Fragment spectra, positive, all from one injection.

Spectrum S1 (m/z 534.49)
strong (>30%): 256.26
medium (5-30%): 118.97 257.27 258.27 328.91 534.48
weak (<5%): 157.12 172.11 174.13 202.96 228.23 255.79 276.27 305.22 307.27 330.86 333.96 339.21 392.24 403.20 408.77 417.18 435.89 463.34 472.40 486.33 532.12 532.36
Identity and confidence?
Ion formula probably C32H65NNaO3+. Another ion of the same compound would help confirm this. RT = 8.7 min

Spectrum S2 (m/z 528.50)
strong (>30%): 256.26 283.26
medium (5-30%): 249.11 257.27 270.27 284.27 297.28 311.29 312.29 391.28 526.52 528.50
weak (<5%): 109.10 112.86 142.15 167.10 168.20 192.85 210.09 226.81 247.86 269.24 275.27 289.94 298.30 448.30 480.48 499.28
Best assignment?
Ion formula probably C32H66NO4+. A better scan would help confirm this. RT = 9.0 min

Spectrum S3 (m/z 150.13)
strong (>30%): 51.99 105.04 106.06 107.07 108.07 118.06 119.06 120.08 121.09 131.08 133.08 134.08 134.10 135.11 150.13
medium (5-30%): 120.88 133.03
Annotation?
Ion formula probably C10H16N+. RT = 10.6 min

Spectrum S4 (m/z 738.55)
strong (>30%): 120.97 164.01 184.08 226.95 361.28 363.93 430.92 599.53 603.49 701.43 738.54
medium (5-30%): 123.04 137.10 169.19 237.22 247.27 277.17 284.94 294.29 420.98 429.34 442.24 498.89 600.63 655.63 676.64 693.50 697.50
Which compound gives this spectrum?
Ion formula probably C40H78NNaO7P+. Another ion of the same compound would help confirm this. RT = 12.1 min

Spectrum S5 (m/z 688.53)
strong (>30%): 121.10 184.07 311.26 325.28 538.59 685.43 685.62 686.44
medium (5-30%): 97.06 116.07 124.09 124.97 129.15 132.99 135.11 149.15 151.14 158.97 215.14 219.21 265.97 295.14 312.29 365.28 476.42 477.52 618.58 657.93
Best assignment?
Ion formula probably C38H75NO7P+. RT = 12.2 min

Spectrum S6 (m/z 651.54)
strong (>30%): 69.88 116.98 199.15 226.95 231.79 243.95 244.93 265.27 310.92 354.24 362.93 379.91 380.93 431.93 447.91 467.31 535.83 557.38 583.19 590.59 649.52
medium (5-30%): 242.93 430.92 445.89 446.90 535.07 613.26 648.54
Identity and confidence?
Likely inorganic or metal-containing ion. RT = 12.6 min

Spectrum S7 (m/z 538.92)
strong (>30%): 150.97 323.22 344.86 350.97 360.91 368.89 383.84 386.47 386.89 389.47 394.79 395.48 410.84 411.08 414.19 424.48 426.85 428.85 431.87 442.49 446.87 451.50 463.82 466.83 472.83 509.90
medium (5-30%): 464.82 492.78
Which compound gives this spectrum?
Likely inorganic or metal-containing ion. RT = 13.8 min

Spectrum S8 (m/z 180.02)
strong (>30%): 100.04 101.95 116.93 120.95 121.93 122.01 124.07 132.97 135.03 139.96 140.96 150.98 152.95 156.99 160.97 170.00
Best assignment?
Likely inorganic or metal-containing ion. RT = 14.0 min

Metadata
Organism listed for the study: Bryozoan and Tunicates
Acquired on: maXis
Preparation in this study: Invertebrate extracts analysed by UPLC-MS/MS on a maXis instrument.
Study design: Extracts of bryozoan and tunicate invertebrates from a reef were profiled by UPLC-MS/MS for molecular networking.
Method: UPLC-MS/MS, maXis
Material: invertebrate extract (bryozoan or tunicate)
Data set: Moorea Reef Invertebrate Interactions UPLC MS/MS
Tags: SILAC, Yeast
MassIVE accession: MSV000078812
